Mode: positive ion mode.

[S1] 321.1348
major (above 30% of base peak): 159.046 [C10H7O2+], 207.066 [C11H11O4+]. moderate (5-30%): 163.038, 177.057 [C10H9O3+], 179.071 [C10H11O3+], 195.063, 205.047, 208.070, 221.083 [C12H13O4+], 280.055, 282.052, 298.068, 300.061, 318.072.
Annotation: Tentatively mycophenolic acid, COc1c(C)c2c(c(O)c1CC=C(C)CCC(=O)O)C(=O)OC2 or a related isomer (C17H20O6, [M+H]+). Confidence 0.58. Eluted at 4.0 min.
Candidates for C17H20O6 [M+H]+, with the chance of each: COc1c(C)c2c(c(O)c1CC=CCCCC(=O)O)C(=O)OC2 0.21; mycophenolic acid, COc1c(C)c2c(c(O)c1CC=C(C)CCC(=O)O)C(=O)OC2 0.14; COc1c(C)c2c(c(O)c1CCC(C)=CCC(=O)O)C(=O)OC2 0.06; COc1c(C)c2c(c(O)c1CC=C(C)CCC(=O)O)CC(=O)O2 0.03; COc1c(C)c2c(c(O)c1CC=C(C)CCC(=O)O)C(=O)CO2 0.03; other 0.53

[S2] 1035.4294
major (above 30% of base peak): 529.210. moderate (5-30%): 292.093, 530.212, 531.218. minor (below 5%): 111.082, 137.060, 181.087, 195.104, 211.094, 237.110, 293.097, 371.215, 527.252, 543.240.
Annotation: Composition C64H60N4NaO8+; not identified further. Some main peaks are unassigned, so the spectrum may be mixed. Eluted at 5.0 min.

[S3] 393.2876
major (above 30% of base peak): 376.261 [C21H34N3O3+ loss of NH3]. moderate (5-30%): 209.129 [C11H17N2O2+], 292.202 [C16H26N3O2+], 293.187 [C16H25N2O3+], 302.188, 377.264. minor (below 5%): 149.026, 275.179, 294.189, 303.189, 358.246, 378.271.
Annotation: [M+NH4]+ of C21H33N3O3; best candidate, uncertain: CC(C)(C)C(=O)Nc1cc(NC(=O)C(C)(C)C)cc(NC(=O)C(C)(C)C)c1. Class: Benzene and substituted derivatives. Confidence 0.67. Eluted at 4.4 min.
Candidates for C21H33N3O3 [M+NH4]+, with the chance of each: CC(C)(C)C(=O)Nc1cc(NC(=O)C(C)(C)C)cc(NC(=O)C(C)(C)C)c1 0.67; N-[3,5-bis(2-methylbutanoylamino)phenyl]-2-methylbutanamide, CCC(C)C(=O)Nc1cc(NC(=O)C(C)CC)cc(NC(=O)C(C)CC)c1 0.05; other 0.28

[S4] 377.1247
major (above 30% of base peak): 231.067 [C13H11O4+], 359.113 [C19H19O7+ loss of H2O]. moderate (5-30%): 195.066 [C10H11O4+], 203.071 [C12H11O3+], 229.050 [C13H9O4+], 232.069, 245.028, 245.082 [C14H13O4+], 315.088 [C17H15O6+ loss of C2H6O2], 360.115. minor (below 5%): 139.039, 290.025, 291.034, 332.142.
Annotation: C19H21O8+; most likely C19H20O8 as [M+H]+. No structure assigned. Confidence 0.75. Eluted at 3.6 min.

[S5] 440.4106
major (above 30% of base peak): 283.265 [C18H35O2+], 340.322 [C21H42NO2+], 440.411 [C27H54NO3+ precursor]. moderate (5-30%): 102.090, 119.086 [C9H11+], 121.063, 123.082 [C8H11O+], 181.085, 209.078, 237.110, 284.266, 300.290 [C18H38NO2+], 301.293, 341.326.
Annotation: Ion formula probably C27H54NO3+. This scan alone may not settle the call. Confidence 0.81. Eluted at 5.2 min.

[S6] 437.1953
major (above 30% of base peak): 437.195 [C24H30NaO6+ precursor]. moderate (5-30%): 95.088, 109.066 [C7H9O+], 109.101 [C8H13+], 123.043, 123.078 [C6H12NaO+], 137.056, 139.077 [C8H11O2+], 161.108, 177.091 [C11H13O2+], 221.118, 277.147 [C16H21O4+], 304.157, 321.183 [C20H26NaO2+].
Annotation: Ion formula probably C24H30NaO6+. This scan alone may not settle the call. Confidence 0.81. Eluted at 4.6 min.

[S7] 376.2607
major (above 30% of base peak): 376.261 [C21H34N3O3+ precursor]. moderate (5-30%): 209.130 [C11H17N2O2+], 218.130 [C12H16N3O+], 275.177 [C16H23N2O2+ from *c1cc(NC(=O)C(C)(C)C)cc(NC(=O)C(C)(C)C)c1], 292.203 [C16H26N3O2+ from *Nc1cc(NC(=O)C(C)(C)C)cc(NC(=O)C(C)(C)C)c1], 293.189 [C16H25N2O3+ loss of C5H9N], 302.188 [C17H24N3O2+ loss of C4H10O], 303.191. minor (below 5%): 125.072 [C6H9N2O+], 208.146 [C11H18N3O+], 210.132, 219.114 [C12H15N2O2+], 294.192, 358.250 [C21H32N3O2+ loss of H2O].
Annotation: [M+H]+ of C21H33N3O3, probably CC(C)(C)C(=O)Nc1cc(NC(=O)C(C)(C)C)cc(NC(=O)C(C)(C)C)c1. Class: Benzene and substituted derivatives. Confidence 0.71. Eluted at 4.4 min.
Candidates for C21H33N3O3 [M+H]+, with the chance of each: CC(C)(C)C(=O)Nc1cc(NC(=O)C(C)(C)C)cc(NC(=O)C(C)(C)C)c1 0.71; other 0.29

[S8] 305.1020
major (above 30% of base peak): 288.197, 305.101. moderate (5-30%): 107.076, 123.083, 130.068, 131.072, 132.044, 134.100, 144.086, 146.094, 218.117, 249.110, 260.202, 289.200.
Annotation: Ion formula probably C16H17O6+. This scan alone may not settle the call. Some main peaks are unassigned, so the spectrum may be mixed. Eluted at 3.2 min.

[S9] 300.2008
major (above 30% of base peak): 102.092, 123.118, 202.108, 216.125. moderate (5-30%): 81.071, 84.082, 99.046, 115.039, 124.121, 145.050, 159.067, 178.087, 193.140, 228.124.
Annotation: Probably not a sample metabolite as such: magnesium adduct ion, MgC12H31NO4Na+. Confidence 0.56. Eluted at 2.6 min.

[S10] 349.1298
major (above 30% of base peak): 151.040 [C8H7O3+], 236.084, 253.088 [C16H13O3+ loss of C2H8O4], 254.095, 269.119 [C17H17O3+ loss of CH4O4]. moderate (5-30%): 226.063, 227.071 [C14H11O3+], 237.093 [C16H13O2+], 239.072 [C15H11O3+], 241.085, 255.099, 271.097 [C16H15O4+ loss of C2H6O3], 281.082 [C17H13O4+ loss of CH8O3], 313.111 [C18H17O5+ loss of 2 H2O].
Annotation: Ion formula probably C18H21O7+. Confidence 0.59. Eluted at 3.7 min.

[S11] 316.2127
major (above 30% of base peak): 102.093 [C5H12NO+], 149.061 [C9H9O2+]. moderate (5-30%): 81.072 [C6H9+], 84.083, 95.087, 103.097, 105.036, 115.040 [C5H7O3+], 123.118 [C9H15+], 128.109, 133.104, 150.063, 259.135, 316.211 [C16H30NO5+ precursor].
Annotation: C16H30NO5+; most likely C16H29NO5 as [M+H]+. No structure assigned. Confidence 0.88. Eluted at 2.3 min.
Candidates for C16H29NO5 [M+H]+, with the chance of each: COC(=O)CCC(=O)OCCN1C(C)(C)CC(O)CC1(C)C 0.21; COC(=O)CCC(=O)OC1CC(C)(C)N(CCO)C(C)(C)C1 (in silico) 0.06; other 0.73

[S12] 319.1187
major (above 30% of base peak): 207.066 [C11H11O4+], 215.072 [C13H11O3+], 217.086 [C13H13O3+], 233.083 [C13H13O4+ loss of C4H6O2], 247.100 [C14H15O4+ loss of C3H4O2], 261.112 [C15H17O4+ loss of C2H2O2], 286.144, 303.123, 304.157. moderate (5-30%): 179.072 [C10H11O3+], 189.097, 202.063, 257.119 [C16H17O3+ loss of CH2O3], 258.150.
Annotation: C17H19O6+; most likely C17H18O6 as [M+H]+. No structure assigned. Confidence 0.73. Eluted at 3.8 min.

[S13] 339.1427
major (above 30% of base peak): 179.070 [C10H11O3+], 207.066 [C11H11O4+], 217.086 [C13H13O3+]. moderate (5-30%): 123.082 [C8H11O+], 175.039 [C10H7O3+], 193.053, 202.063, 205.052 [C11H9O4+], 208.069, 209.079, 218.089, 235.097 [C13H15O4+], 275.129 [C16H19O4+ loss of CH2O2 + H2O], 301.145.
Annotation: Ion formula probably C17H23O7+. This ion alone may not settle the call. Confidence 0.61. Eluted at 3.7 min.

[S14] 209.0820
major (above 30% of base peak): 161.063, 165.055 [C9H9O3+ loss of C2H4O], 176.046, 209.083. moderate (5-30%): 79.056 [C6H7+], 105.035 [C7H5O+], 109.067, 120.055, 121.066 [C8H9O+ loss of C3H4O3], 123.078, 148.052, 149.061 [C9H9O2+ loss of C2H4O2], 179.071 [C10H11O3+ loss of CH2O], 194.059.
Annotation: C11H13O4+; most likely C11H12O4 as [M+H]+. No structure assigned. Confidence 0.84. Eluted at 3.2 min.

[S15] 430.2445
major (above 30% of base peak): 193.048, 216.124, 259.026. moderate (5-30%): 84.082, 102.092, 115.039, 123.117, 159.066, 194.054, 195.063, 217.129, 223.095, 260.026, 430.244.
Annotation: Composition C21H36NO8+; not identified further. This scan alone may not settle the call. Eluted at 3.0 min.

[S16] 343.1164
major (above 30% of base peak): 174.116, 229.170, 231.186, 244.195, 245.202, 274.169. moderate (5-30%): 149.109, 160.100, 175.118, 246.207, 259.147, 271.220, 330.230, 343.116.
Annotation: Composition C17H20NaO6+; not identified further. This scan alone may not settle the call. Some main peaks are unassigned, so the spectrum may be mixed. Eluted at 4.0 min.

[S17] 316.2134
major (above 30% of base peak): 149.061 [C9H9O2+], 159.067 [C7H11O4+], 216.124 [C10H18NO4+]. moderate (5-30%): 85.066 [C5H9O+], 99.044 [C5H7O2+], 105.034 [C7H5O+], 115.040 [C5H7O3+], 137.096 [C9H13O+], 139.073, 160.069, 176.092 [C7H14NO4+], 217.125, 260.151 [C12H22NO5+ loss of C4H8], 316.215 [C16H30NO5+ precursor].
Annotation: Tentatively COC(=O)CCC(=O)OCCN1C(C)(C)CC(O)CC1(C)C or a related isomer (C16H29NO5, [M+H]+). Confidence 0.52. Eluted at 1.4 min.
Candidates for C16H29NO5 [M+H]+, with the chance of each: COC(=O)CCC(=O)OCCN1C(C)(C)CC(O)CC1(C)C 0.41; C=C(CC(=O)OC)OOCCN1C(C)(C)CC(O)CC1(C)C 0.07; COC(=O)CCC(=O)OCCN1C(C)(C)CCC(O)C1(C)C 0.05; other 0.47

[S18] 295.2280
major (above 30% of base peak): 81.035 [C5H5O+], 81.071 [C6H9+], 93.070 [C7H9+], 95.050 [C6H7O+], 105.072 [C8H9+], 107.086 [C8H11+], 119.086 [C9H11+], 133.102 [C10H13+], 151.113 [C10H15O+], 165.129 [C11H17O+], 277.216 [C18H29O2+ loss of H2O]. moderate (5-30%): 91.055 [C7H7+], 147.118 [C11H15+], 249.221 [C17H29O+ loss of CH2O2].
Annotation: Tentatively the lipid FA 18:3;O (C18H30O3, [M+H]+). Confidence 0.53. Eluted at 5.2 min.

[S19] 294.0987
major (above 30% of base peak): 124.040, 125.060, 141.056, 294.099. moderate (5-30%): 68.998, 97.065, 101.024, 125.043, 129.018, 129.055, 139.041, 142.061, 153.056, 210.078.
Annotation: Formula candidates: C14H16NO6+ 0.87. The first would be C14H15NO6 as [M+H]+. Assuming C14H16NO6+: peaks explained: 210.078 C10H12NO4+, 153.056 C8H9O3+, 141.056 C7H9O3+, 129.055 C6H9O3+, 129.018 C5H5O4+, 125.060 C7H9O2+, 124.040 C6H6NO2+, 101.024 C4H5O3+, 97.065 C6H9O+, 68.998 C3HO2+. Eluted at 0.4 min.

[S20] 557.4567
major (above 30% of base peak): 557.456 [C36H61O4+ precursor]. moderate (5-30%): 95.087 [C7H11+], 105.070 [C8H9+], 119.087 [C9H11+], 123.042, 137.058, 145.103 [C11H13+], 161.134 [C12H17+], 175.150 [C13H19+], 189.167, 303.234 [C20H31O2+], 521.440 [C36H57O2+ loss of 2 H2O], 539.448 [C36H59O3+ loss of H2O], 540.454.
Annotation: Ion formula probably C36H61O4+. This scan alone may not settle the call. Confidence 0.78. Eluted at 5.1 min.

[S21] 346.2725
major (above 30% of base peak): 346.272 [C20H37NNaO2+ precursor]. moderate (5-30%): 107.084, 123.082 [C8H11O+], 125.024, 163.112 [C11H15O+], 203.100. minor (below 5%): 99.046 [C5H7O2+], 131.086 [C10H11+], 137.058, 139.008, 165.051, 248.981, 344.239.
Annotation: Probably NAE 18:2, C20H37NO2, as [M+Na]+. This ion alone may not settle the call. Confidence 0.78. Eluted at 5.5 min.

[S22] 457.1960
major (above 30% of base peak): 343.163, 345.178. moderate (5-30%): 123.043, 123.080, 138.067, 179.107 [C11H15O2+], 181.087 [C10H13O3+], 280.226, 304.155, 325.158 [C19H21N2O3+], 326.136 [C17H21NNaO4+], 328.157 [C19H22NO4+], 344.154 [C19H22NO5+], 385.206.
Annotation: Tentatively Himeic acid E, CC(CC(=O)NC(=O)c1c[nH]c(C=CCCCCCCCCC(=O)O)cc1=O)C(=O)O or a related isomer (C22H30N2O7, [M+Na]+). Class: Fatty Acyls. This ion alone may not settle the call. Confidence 0.66. Eluted at 3.8 min.

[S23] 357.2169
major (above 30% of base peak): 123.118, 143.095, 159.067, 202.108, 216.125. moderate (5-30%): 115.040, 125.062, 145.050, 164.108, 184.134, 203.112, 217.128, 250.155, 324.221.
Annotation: Probably not a sample metabolite as such: magnesium adduct ion, MgC17H34N2O2Cl+. Confidence 0.51. Eluted at 2.9 min.

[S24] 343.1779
major (above 30% of base peak): 298.157 [C17H20N3O2+ loss of CH3NO]. moderate (5-30%): 146.025, 186.071, 214.064, 215.119 [C13H15N2O+], 228.076 [C12H10N3O2+], 255.150 [C16H19N2O+ loss of C2H4N2O2], 270.088 [C14H12N3O3+ loss of C4H11N], 284.142 [C16H18N3O2+ loss of C2H5NO], 299.160, 326.152 [C18H20N3O3+ loss of NH3]. minor (below 5%): 147.056 [C8H7N2O+], 216.124, 230.132.
Annotation: Tentatively Polonimide C, CC(C)CC1NC(=O)C(CCC(N)=O)n2c1nc1ccccc1c2=O or a related isomer (C18H22N4O3, [M+H]+). Confidence 0.51. Eluted at 3.3 min.
Candidates for C18H22N4O3 [M+H]+, with the chance of each: Polonimide C, CC(C)CC1NC(=O)C(CCC(N)=O)n2c1nc1ccccc1c2=O 0.41; CCC(C)C1NC(=O)C(CCC(N)=O)n2c1nc1ccccc1c2=O 0.21; other 0.38

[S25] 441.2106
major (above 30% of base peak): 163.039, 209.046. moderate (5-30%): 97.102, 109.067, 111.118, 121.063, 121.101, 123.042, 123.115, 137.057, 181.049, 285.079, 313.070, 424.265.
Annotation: Small ions: 111.118 C8H15+, 97.102 C7H13+. Eluted at 4.5 min.

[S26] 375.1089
major (above 30% of base peak): 247.061 [C13H11O5+]. moderate (5-30%): 217.050 [C12H9O4+], 245.044 [C13H9O5+], 248.064. minor (below 5%): 141.057, 153.055, 218.053, 249.069.
Annotation: Ion formula probably C19H19O8+. Confidence 0.73. Eluted at 3.4 min.

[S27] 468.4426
major (above 30% of base peak): 311.296 [C20H39O2+], 368.354 [C23H46NO2+], 468.443 [C29H58NO3+ precursor]. moderate (5-30%): 102.092 [C5H12NO+], 312.299, 328.322 [C20H42NO2+], 369.358. minor (below 5%): 84.082, 85.067, 123.044, 123.117 [C9H15+], 133.087, 370.360, 412.384.
Annotation: Tentatively CCCCCCCCCCCCCCCCCC(=O)OCCN1C(C)(C)CC(O)CC1(C)C or a related isomer (C29H57NO3, [M+H]+). Confidence 0.62. Eluted at 5.5 min.
Candidates for C29H57NO3 [M+H]+, with the chance of each: CCCCCCCCCCCCCCCCCC(=O)OCCN1C(C)(C)CC(O)CC1(C)C 0.62; other 0.38

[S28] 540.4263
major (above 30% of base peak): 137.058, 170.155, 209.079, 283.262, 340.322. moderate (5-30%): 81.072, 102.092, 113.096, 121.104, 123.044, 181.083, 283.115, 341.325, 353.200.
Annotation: Ion formula probably C31H58NO6+. This scan alone may not settle the call. Eluted at 5.3 min.

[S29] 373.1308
major (above 30% of base peak): 200.083 [C11H10N3O+], 228.078 [C12H10N3O2+]. moderate (5-30%): 173.072 [C10H9N2O+], 229.081. minor (below 5%): 201.085, 373.132 [C21H17N4O3+ precursor].
Annotation: [M+H]+ of C21H16N4O3; best candidate, uncertain: Alantrypinone, CC12NC(=O)C(CC13C(=O)Nc1ccccc13)n1c2nc2ccccc2c1=O. Confidence 0.60. Eluted at 3.2 min.
Candidates for C21H16N4O3 [M+H]+, with the chance of each: Alantrypinone, CC12NC(=O)C(CC13C(=O)Nc1ccccc13)n1c2nc2ccccc2c1=O 0.60; other 0.40

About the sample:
Organism: Penicillium brevicompactum
MS platform: impact HD
Preparation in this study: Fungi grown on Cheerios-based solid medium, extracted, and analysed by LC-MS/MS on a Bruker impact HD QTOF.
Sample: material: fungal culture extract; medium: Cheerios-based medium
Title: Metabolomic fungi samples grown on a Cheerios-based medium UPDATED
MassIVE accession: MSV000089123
